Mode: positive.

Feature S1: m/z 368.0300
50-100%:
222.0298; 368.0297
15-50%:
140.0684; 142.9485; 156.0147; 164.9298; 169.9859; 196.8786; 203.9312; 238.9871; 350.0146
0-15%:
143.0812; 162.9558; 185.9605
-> Neutral losses: C5H7NO3 to 238.9871. By mass alone: 143.0812 C6H11N2O2+. No formula scored well. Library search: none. Eluted at 16 s.

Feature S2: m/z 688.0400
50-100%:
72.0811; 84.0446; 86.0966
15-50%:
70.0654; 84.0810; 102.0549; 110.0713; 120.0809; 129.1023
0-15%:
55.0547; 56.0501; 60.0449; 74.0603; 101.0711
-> By mass alone: 129.1023 C6H13N2O+, 120.0809 C8H10N+, 110.0713 C5H8N3+, 102.0549 C4H8NO2+, 101.0711 C4H9N2O+, 86.0966 C5H12N+, 84.0810 C5H10N+, 84.0446 C4H6NO+, 74.0603 C3H8NO+, 72.0811 C4H10N+, 70.0654 C4H8N+, 60.0449 C2H6NO+, 56.0501 C3H6N+, 55.0547 C4H7+. Possible markers: 120.0809 (phenylalanine immonium), 110.0713 (histidine immonium), 86.0966 (leucine or isoleucine immonium). No formula scored well. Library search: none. Eluted at 243 s.

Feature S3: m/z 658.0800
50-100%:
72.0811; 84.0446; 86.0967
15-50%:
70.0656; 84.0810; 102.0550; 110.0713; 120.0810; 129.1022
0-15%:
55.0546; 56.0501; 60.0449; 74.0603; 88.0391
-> By mass alone: 129.1022 C6H13N2O+, 120.0810 C8H10N+, 110.0713 C5H8N3+, 102.0550 C4H8NO2+, 88.0391 C3H6NO2+, 86.0967 C5H12N+, 84.0810 C5H10N+, 84.0446 C4H6NO+, 74.0603 C3H8NO+, 72.0811 C4H10N+, 70.0656 C4H8N+, 60.0449 C2H6NO+, 56.0501 C3H6N+, 55.0546 C4H7+. Possible markers: 120.0810 (phenylalanine immonium), 110.0713 (histidine immonium), 86.0967 (leucine or isoleucine immonium). No formula scored well. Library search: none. Eluted at 244 s.

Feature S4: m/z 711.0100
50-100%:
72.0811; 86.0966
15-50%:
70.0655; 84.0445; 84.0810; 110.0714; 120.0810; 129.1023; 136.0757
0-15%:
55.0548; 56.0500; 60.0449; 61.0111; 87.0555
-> By mass alone: 136.0757 C8H10NO+, 129.1023 C6H13N2O+, 120.0810 C8H10N+, 110.0714 C5H8N3+, 87.0555 C3H7N2O+, 86.0966 C5H12N+, 84.0810 C5H10N+, 84.0445 C4H6NO+, 72.0811 C4H10N+, 70.0655 C4H8N+, 60.0449 C2H6NO+, 56.0500 C3H6N+, 55.0548 C4H7+. Possible markers: 136.0757 (tyrosine immonium), 120.0810 (phenylalanine immonium), 110.0714 (histidine immonium). No formula scored well. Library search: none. Eluted at 279 s.

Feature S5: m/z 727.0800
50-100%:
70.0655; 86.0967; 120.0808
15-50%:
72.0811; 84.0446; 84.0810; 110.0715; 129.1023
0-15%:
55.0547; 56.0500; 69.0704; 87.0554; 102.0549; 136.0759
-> By mass alone: 136.0759 C8H10NO+, 129.1023 C6H13N2O+, 120.0808 C8H10N+, 110.0715 C5H8N3+, 102.0549 C4H8NO2+, 87.0554 C3H7N2O+, 86.0967 C5H12N+, 84.0810 C5H10N+, 84.0446 C4H6NO+, 72.0811 C4H10N+, 70.0655 C4H8N+, 69.0704 C5H9+, 56.0500 C3H6N+, 55.0547 C4H7+. Possible markers: 120.0808 (phenylalanine immonium), 110.0715 (histidine immonium), 86.0967 (leucine or isoleucine immonium). No formula scored well. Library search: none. Eluted at 283 s.

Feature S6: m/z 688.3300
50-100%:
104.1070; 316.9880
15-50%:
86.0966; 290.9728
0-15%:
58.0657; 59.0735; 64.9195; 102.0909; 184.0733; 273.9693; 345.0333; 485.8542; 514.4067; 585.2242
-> By mass alone: 104.1070 C5H14NO+, 86.0966 C5H12N+, 58.0657 C3H8N+. Possible markers: 104.1070 (choline). No formula scored well. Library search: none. Eluted at 373 s.

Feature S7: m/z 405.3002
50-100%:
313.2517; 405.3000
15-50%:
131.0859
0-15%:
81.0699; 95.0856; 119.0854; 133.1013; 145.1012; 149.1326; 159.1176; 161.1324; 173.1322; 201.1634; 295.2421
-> Ion formula C25H41O4+; adduct and structure open. Likely class: Glycerolipids. Eluted at 452 s.
Peak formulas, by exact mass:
- 81.0699 = C6H9+
- 95.0856 = C7H11+
- 119.0854 = C9H11+
- 131.0859 = C10H11+
- 133.1013 = C10H13+
- 145.1012 = C11H13+
- 149.1326 = C11H17+
- 159.1176 = C12H15+
- 161.1324 = C12H17+
- 173.1322 = C13H17+
- 201.1634 = C15H21+
- 295.2421 = C22H31+
- 405.3000 = C25H41O4+ (precursor)

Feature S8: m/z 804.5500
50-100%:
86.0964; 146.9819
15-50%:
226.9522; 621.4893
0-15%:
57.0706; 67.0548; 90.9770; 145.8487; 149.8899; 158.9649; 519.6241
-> C44H80NNaO8P+; most likely C44H80NO8P as [M+Na]+. No structure assigned. Likely class: Glycerophospholipids. Eluted at 707 s.
Peak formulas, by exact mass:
- 57.0706 = C4H9+
- 67.0548 = C5H7+
- 86.0964 = C5H12N+
- 146.9819 = C2H5NaO4P+
- 621.4893 = C41H65O4+

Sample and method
Organism: Mus musculus
Instrument: Q Exactive
Study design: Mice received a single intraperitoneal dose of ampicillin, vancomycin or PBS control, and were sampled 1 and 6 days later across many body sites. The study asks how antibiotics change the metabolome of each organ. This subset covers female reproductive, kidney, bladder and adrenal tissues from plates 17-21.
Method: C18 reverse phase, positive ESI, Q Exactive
Extract: methanol-water (1:1)
Sex: female
Material: vagina
Dataset: ABX 3D Mouse Plates 17-21
Keywords: Antibiotics, mouse models
